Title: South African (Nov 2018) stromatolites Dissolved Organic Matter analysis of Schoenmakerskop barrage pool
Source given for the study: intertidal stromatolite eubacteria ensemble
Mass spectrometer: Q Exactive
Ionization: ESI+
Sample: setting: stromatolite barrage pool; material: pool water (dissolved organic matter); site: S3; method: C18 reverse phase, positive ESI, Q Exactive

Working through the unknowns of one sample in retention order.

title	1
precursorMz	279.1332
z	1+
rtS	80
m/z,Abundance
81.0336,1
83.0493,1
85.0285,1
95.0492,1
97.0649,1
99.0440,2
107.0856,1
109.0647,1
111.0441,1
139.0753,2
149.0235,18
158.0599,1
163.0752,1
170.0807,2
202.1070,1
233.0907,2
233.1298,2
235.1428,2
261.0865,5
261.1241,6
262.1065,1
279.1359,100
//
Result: Precursor loses CO2 to 235.1428, C2H6O to 233.0907. Small ions: 170.0807 C8H12NO3+, 139.0753 C8H11O2+, 111.0441 C6H7O2+, 109.0647 C7H9O+, 107.0856 C8H11+, 99.0440 C5H7O2+, 97.0649 C6H9O+, 95.0492 C6H7O+, 85.0285 C4H5O2+, 83.0493 C5H7O+, 81.0336 C5H5O+. No formula scored well. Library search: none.

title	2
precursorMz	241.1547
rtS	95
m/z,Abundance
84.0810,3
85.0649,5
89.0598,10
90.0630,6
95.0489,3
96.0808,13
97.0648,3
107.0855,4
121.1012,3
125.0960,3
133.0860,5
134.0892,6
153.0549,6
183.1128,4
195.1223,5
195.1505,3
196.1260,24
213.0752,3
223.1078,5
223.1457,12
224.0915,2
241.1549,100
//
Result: Best ion formula, uncertain: C12H21N2O3+.

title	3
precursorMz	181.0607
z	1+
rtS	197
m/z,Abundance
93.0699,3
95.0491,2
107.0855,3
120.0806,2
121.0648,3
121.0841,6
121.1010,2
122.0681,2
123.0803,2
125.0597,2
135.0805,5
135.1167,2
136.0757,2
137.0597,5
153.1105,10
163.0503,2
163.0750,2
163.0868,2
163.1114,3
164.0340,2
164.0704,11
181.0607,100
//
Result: Precursor loses NH3 to 164.0340, H2O to 163.0503. Small ions: 137.0597 C8H9O2+, 125.0597 C7H9O2+, 95.0491 C6H7O+, 93.0699 C7H9+. No formula scored well. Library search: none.
